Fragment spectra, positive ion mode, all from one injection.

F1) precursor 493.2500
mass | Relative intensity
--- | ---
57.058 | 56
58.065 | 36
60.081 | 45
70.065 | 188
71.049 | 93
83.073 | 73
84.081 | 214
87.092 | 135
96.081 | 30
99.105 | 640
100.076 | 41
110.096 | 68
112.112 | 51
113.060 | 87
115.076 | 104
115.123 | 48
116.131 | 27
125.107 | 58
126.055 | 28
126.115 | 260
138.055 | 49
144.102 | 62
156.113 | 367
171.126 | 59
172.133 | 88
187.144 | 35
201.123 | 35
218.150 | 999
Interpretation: By mass alone: 125.107 C7H13N2+, 115.076 C6H11O2+, 113.060 C6H9O2+, 112.112 C7H14N+, 110.096 C7H12N+, 87.092 C4H11N2+, 84.081 C5H10N+, 70.065 C4H8N+. Formula: undetermined. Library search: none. Elutes at 148 s.

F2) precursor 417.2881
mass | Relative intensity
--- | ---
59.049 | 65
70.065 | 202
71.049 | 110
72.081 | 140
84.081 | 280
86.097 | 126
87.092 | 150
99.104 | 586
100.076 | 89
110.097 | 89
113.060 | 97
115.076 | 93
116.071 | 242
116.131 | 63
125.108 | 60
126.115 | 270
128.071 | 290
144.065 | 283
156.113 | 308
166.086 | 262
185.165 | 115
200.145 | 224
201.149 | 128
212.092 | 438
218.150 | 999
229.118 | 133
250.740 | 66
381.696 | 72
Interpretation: By mass alone: 156.113 C7H14N3O+, 144.065 C6H10NO3+, 128.071 C6H10NO2+, 125.108 C7H13N2+, 116.071 C5H10NO2+, 115.076 C6H11O2+, 113.060 C6H9O2+, 110.097 C7H12N+, 100.076 C5H10NO+, 87.092 C4H11N2+, 86.097 C5H12N+, 84.081 C5H10N+, 72.081 C4H10N+, 70.065 C4H8N+, 59.049 C3H7O+. Tentative formulas, best first: C21H42N2O4P+ (score 0.25, explains 90%). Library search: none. Elutes at 149 s.

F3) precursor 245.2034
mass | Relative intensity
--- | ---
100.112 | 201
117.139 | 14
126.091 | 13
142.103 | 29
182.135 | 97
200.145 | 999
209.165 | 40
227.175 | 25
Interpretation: Precursor loses C2H7N to 200.145. By mass alone: 100.112 C6H14N+. Formula: undetermined. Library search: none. Elutes at 150 s.

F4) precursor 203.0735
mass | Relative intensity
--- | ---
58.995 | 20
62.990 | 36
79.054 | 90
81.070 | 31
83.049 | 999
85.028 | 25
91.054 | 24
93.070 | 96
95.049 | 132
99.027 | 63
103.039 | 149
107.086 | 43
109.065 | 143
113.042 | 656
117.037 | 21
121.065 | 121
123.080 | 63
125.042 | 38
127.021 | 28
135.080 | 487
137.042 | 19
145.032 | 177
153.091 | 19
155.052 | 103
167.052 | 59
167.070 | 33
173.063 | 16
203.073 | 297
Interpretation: Tentative formulas, best first: C9H15O3S+ (score 0.89, explains 100%). Under C9H15O3S+: assigned ions: 167.052 C9H11OS+, 155.052 C8H11OS+, 145.032 C6H9O2S+, 135.080 C9H11O+, 123.080 C8H11O+, 121.065 C8H9O+, 113.042 C6H9S+, 109.065 C7H9O+, 107.086 C8H11+, 103.039 C4H7O3+, 99.027 C5H7S+, 95.049 C6H7O+, 93.070 C7H9+, 83.049 C5H7O+, 79.054 C6H7+. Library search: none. Elutes at 152 s.

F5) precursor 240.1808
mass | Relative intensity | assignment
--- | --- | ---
87.044 | 16 | 
89.060 | 395 | C4H9O2+
103.039 | 54 | C4H7O3+
107.070 | 53 | C4H11O3+
110.097 | 23 | 
133.086 | 224 | 
151.097 | 41 | C6H15O4+ (loss of C4H11NO)
163.096 | 32 | 
177.112 | 47 | C8H17O4+ (loss of C2H9NO)
195.122 | 999 | C8H19O5+ (loss of C2H7N)
199.149 | 46 | 
209.102 | 40 | 
222.113 | 10 | 
240.180 | 26 | C10H26NO5+ (precursor)
Interpretation: [M+NH4]+ of C10H22O5, probably 3,6,9,12-Tetraoxatetradecan-1-ol, CCOCCOCCOCCOCCO. Class: Organooxygen compounds. (p = 0.72). Elutes at 153 s.
Possible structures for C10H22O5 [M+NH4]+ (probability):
0.72 3,6,9,12-Tetraoxatetradecan-1-ol, CCOCCOCCOCCOCCO
0.28 something else

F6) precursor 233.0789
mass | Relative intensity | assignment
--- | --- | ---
71.049 | 175 | C4H7O+
74.060 | 147 | 
81.070 | 227 | C6H9+
84.045 | 524 | 
85.048 | 335 | 
85.065 | 201 | C5H9O+
95.049 | 157 | C6H7O+
97.065 | 177 | C6H9O+
98.061 | 539 | 
99.026 | 220 | 
99.044 | 167 | C5H7O2+
99.064 | 462 | 
103.039 | 276 | C4H7O3+
109.065 | 524 | C7H9O+
113.060 | 230 | C6H9O2+
123.044 | 168 | C7H7O2+
123.080 | 153 | C8H11O+
124.076 | 433 | 
125.060 | 153 | C7H9O2+
126.055 | 358 | 
127.059 | 524 | 
137.060 | 300 | C8H9O2+ (loss of C3H5NaO2)
143.070 | 162 | C7H11O3+ (loss of C4H3NaO)
151.075 | 165 | C9H11O2+ (loss of C2H3NaO2)
155.071 | 266 | C8H11O3+ (loss of C3H3NaO)
169.050 | 999 | C8H9O4+ (loss of C3H5Na)
169.068 | 155 | 
173.100 | 242 | 
Interpretation: Best ion formula, uncertain: C11H14NaO4+. A better scan would help confirm this. (p = 0.70). Elutes at 154 s.
Possible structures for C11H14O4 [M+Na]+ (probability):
0.24 COc1ccc(CCC(=O)O)cc1OC
0.76 something else

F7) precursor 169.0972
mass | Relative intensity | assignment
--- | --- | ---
57.034 | 58 | C3H5O+
67.054 | 13 | C5H7+
71.049 | 15 | C4H7O+ (loss of C4H6N2O)
81.070 | 55 | C6H9+ (loss of C2H4N2O2)
83.049 | 16 | C5H7O+ (loss of C3H6N2O)
86.060 | 50 | C4H8NO+ (loss of C4H5NO)
93.070 | 16 | C7H9+ (loss of CH4N2O2)
95.049 | 23 | C6H7O+ (loss of C2H6N2O)
95.086 | 30 | C7H11+ (loss of CH2N2O2)
96.045 | 91 | C5H6NO+ (loss of C3H7NO)
107.086 | 31 | 
109.065 | 91 | C7H9O+ (loss of CH4N2O)
109.101 | 13 | 
111.044 | 24 | C6H7O2+ (loss of C2H6N2)
111.081 | 28 | C7H11O+ (loss of CH2N2O)
113.071 | 116 | C5H9N2O+ (loss of C3H4O)
123.044 | 35 | C7H7O2+ (loss of CH6N2)
123.081 | 72 | 
123.117 | 43 | 
124.076 | 31 | C7H10NO+ (loss of CH3NO)
128.019 | 16 | 
141.091 | 22 | 
151.075 | 39 | 
151.087 | 24 | C8H11N2O+ (loss of H2O)
151.112 | 29 | 
152.094 | 199 | C8H12N2O+•
155.081 | 34 | C7H11N2O2+ (loss of CH2)
169.097 | 999 | C8H13N2O2+ (precursor)
Interpretation: C8H13N2O2+; most likely C8H12N2O2 as [M+H]+. No structure assigned. (p = 0.82). Elutes at 155 s.

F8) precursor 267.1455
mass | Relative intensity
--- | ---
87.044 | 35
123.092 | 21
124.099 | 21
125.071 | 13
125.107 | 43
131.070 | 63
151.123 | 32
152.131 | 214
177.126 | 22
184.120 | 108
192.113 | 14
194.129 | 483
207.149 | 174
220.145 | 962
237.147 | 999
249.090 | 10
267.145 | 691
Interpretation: Tentative formulas, best first: C12H19N4O3+ (score 0.72, explains 98%). The first would be C12H18N4O3 as [M+H]+. Under C12H19N4O3+: assigned ions: 194.129 C10H16N3O+, 131.070 C6H11O3+, 125.107 C7H13N2+. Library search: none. Elutes at 155 s.

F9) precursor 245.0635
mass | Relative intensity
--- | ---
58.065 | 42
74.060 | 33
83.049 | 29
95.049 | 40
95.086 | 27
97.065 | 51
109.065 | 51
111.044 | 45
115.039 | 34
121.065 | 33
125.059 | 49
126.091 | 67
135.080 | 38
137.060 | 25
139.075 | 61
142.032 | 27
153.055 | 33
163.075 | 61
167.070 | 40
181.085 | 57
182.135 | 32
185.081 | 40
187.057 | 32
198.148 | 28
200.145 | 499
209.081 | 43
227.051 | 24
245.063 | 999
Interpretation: By mass alone: 115.039 C5H7O3+, 74.060 C3H8NO+, 58.065 C3H8N+. Formula: undetermined. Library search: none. Elutes at 156 s.

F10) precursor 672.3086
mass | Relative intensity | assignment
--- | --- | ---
75.044 | 13 | 
82.065 | 19 | 
97.065 | 13 | 
110.060 | 65 | C6H8NO+
111.044 | 11 | 
124.076 | 185 | C7H10NO+
125.060 | 172 | C7H9O2+
142.086 | 356 | C7H12NO2+
143.070 | 10 | 
152.071 | 12 | 
156.102 | 12 | 
157.086 | 18 | 
166.086 | 38 | 
184.097 | 999 | C9H14NO3+
216.123 | 178 | C10H18NO4+
362.181 | 87 | C16H28NO8+
Interpretation: C28H50NO17+; most likely C28H49NO17 as [M+H]+. No structure assigned. Class: Organooxygen compounds. (p = 0.87). Elutes at 158 s.

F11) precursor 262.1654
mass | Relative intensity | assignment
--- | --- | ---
58.065 | 193 | 
93.070 | 103 | C7H9+
95.049 | 97 | C6H7O+
97.065 | 266 | C6H9O+
98.060 | 95 | 
99.044 | 177 | C5H7O2+
109.065 | 152 | C7H9O+
121.065 | 153 | C8H9O+
125.060 | 107 | C7H9O2+
131.086 | 109 | C10H11+
139.075 | 481 | C8H11O2+
141.055 | 214 | C7H9O3+
153.091 | 115 | C9H13O2+
159.065 | 180 | C7H11O4+
159.081 | 296 | C11H11O+
163.075 | 121 | C10H11O2+ (loss of C2H13NO3)
167.070 | 236 | C9H11O3+ (loss of C3H13NO2)
175.075 | 450 | 
179.902 | 145 | 
181.086 | 283 | C10H13O3+ (loss of C2H11NO2)
185.081 | 132 | C9H13O4+ (loss of C3H11NO)
191.070 | 91 | 
191.107 | 92 | C12H15O2+ (loss of H9NO3)
199.096 | 751 | C10H15O4+ (loss of C2H9NO)
203.070 | 999 | 
209.081 | 220 | 
227.091 | 456 | 
245.102 | 154 | 
Interpretation: C12H24NO5+; most likely C12H20O5 as [M+NH4]+. No structure assigned. (p = 0.81). Elutes at 160 s.

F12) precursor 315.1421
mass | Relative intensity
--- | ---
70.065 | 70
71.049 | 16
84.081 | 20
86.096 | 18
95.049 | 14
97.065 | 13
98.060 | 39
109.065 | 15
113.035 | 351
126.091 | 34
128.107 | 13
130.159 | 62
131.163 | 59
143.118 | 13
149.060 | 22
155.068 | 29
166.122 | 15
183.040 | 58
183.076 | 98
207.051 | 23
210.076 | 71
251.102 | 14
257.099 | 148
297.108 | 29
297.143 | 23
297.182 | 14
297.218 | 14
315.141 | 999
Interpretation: By mass alone: 113.035 C4H5N2O2+, 86.096 C5H12N+, 84.081 C5H10N+, 70.065 C4H8N+. Formula: undetermined. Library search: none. Elutes at 161 s.

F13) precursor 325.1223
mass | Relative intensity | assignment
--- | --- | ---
70.065 | 14 | 
81.070 | 10 | 
98.060 | 68 | C5H8NO+
99.056 | 133 | C4H7N2O+
107.049 | 33 | 
126.091 | 10 | 
127.050 | 15 | 
142.050 | 11 | 
146.061 | 31 | 
166.087 | 11 | 
177.102 | 25 | 
202.086 | 10 | 
205.098 | 30 | 
233.093 | 42 | C12H13N2O3+ (loss of C3H8OS)
233.128 | 98 | C13H17N2O2+ (loss of C2H4O2S)
261.029 | 21 | 
261.124 | 999 | C14H17N2O3+ (loss of CH4OS)
263.102 | 16 | 
307.093 | 22 | 
325.123 | 144 | C15H21N2O4S+ (precursor)
Interpretation: C15H21N2O4S+; most likely C15H20N2O4S as [M+H]+. No structure assigned. Class: Carboxylic acids and derivatives. (p = 0.78). Elutes at 162 s.

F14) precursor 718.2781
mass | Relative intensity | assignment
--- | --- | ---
126.055 | 299 | C6H8NO2+
138.055 | 999 | C7H8NO2+
144.066 | 168 | C6H10NO3+
168.066 | 465 | C8H10NO3+
184.097 | 231 | C9H14NO3+
185.101 | 66 | 
186.076 | 360 | C8H12NO4+
204.087 | 874 | C8H14NO5+
222.098 | 147 | C8H16NO6+
276.109 | 221 | C11H18NO7+
320.283 | 51 | 
328.356 | 50 | 
363.815 | 45 | 
431.151 | 46 | 
479.186 | 193 | 
690.040 | 46 | 
Interpretation: C28H48NO20+; most likely C28H47NO20 as [M+H]+. No structure assigned. (p = 0.89). Elutes at 162 s.

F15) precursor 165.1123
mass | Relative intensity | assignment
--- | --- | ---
59.049 | 999 | C3H7O+
77.060 | 18 | 
85.065 | 11 | 
89.060 | 272 | C4H9O2+ (loss of C3H8O2)
103.076 | 513 | C5H11O2+ (loss of C2H6O2)
105.070 | 12 | 
119.086 | 26 | 
123.081 | 20 | 
133.086 | 28 | 
137.096 | 14 | 
147.080 | 17 | 
165.112 | 12 | C7H17O4+ (precursor)
Interpretation: [M+H]+ of C7H16O4, probably Triethylene glycol monomethyl ether, COCCOCCOCCO. Class: Organooxygen compounds. (p = 0.75). Elutes at 163 s.
Possible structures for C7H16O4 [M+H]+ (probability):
0.75 Triethylene glycol monomethyl ether, COCCOCCOCCO
0.25 something else

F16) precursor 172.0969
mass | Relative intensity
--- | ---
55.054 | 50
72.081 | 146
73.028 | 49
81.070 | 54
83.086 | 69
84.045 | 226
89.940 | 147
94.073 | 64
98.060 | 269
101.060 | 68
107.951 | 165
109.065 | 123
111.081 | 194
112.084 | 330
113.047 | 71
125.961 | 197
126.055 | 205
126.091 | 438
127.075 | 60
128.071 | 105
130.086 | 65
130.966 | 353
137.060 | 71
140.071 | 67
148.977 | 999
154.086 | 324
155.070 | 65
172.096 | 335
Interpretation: Best ion formula, uncertain: C8H14NO3+. Elutes at 164 s.

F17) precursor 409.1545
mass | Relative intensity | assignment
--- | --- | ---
58.065 | 46 | C3H8N+
60.081 | 187 | C3H10N+
125.017 | 58 | C5H5N2S+
127.033 | 65 | C5H7N2S+
136.076 | 129 | C8H10NO+
143.083 | 46 | 
152.071 | 58 | C8H10NO2+
182.082 | 48 | C9H12NO3+
184.042 | 38 | 
184.090 | 131 | C8H14N3S+
218.075 | 209 | C11H12N3S+
246.071 | 42 | 
260.085 | 194 | C13H14N3OS+
262.119 | 138 | C13H16N3O3+
278.096 | 139 | C13H16N3O2S+
288.078 | 40 | 
306.092 | 176 | C14H16N3O3S+
313.806 | 32 | 
365.164 | 999 | C17H25N4O3S+ (loss of CO2)
409.153 | 335 | C18H25N4O5S+ (precursor)
Interpretation: Best ion formula, uncertain: C18H25N4O5S+. (p = 0.87). Elutes at 164 s.

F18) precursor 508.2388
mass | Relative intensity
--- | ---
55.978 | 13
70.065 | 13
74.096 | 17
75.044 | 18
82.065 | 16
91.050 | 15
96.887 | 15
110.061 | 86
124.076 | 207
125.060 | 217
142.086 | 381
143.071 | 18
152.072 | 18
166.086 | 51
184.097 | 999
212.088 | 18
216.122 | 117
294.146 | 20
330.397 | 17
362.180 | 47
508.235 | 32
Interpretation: Tentative formulas, best first: C22H38NO12+ (score 0.83, explains 85%). Under C22H38NO12+: peaks explained: 362.180 C16H28NO8+, 216.122 C10H18NO4+, 184.097 C9H14NO3+, 166.086 C9H12NO2+, 125.060 C7H9O2+. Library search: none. Elutes at 165 s.

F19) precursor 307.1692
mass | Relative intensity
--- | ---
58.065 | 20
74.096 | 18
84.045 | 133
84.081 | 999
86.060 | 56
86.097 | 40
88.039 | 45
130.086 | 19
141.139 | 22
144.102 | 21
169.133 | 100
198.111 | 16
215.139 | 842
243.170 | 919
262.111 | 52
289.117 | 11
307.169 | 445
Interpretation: Tentative formulas, best first: C13H27N2O4S+ (score 0.83, explains 98%). The first would be C13H26N2O4S as [M+H]+. Under C13H27N2O4S+: fragment formulas: 262.111 C11H20NO4S+, 243.170 C12H23N2O3+, 215.139 C10H19N2O3+, 169.133 C9H17N2O+, 88.039 C3H6NO2+, 86.060 C4H8NO+, 84.081 C5H10N+, 84.045 C4H6NO+. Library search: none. Elutes at 165 s.

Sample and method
Species named by the depositors: Cyanobacteria
MS platform: Q Exactive
Study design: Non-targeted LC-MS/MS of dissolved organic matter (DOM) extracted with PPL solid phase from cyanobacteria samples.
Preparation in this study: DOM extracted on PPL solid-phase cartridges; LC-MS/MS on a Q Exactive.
Material: dissolved organic matter PPL extract
Extract: PPL solid phase extraction
Study: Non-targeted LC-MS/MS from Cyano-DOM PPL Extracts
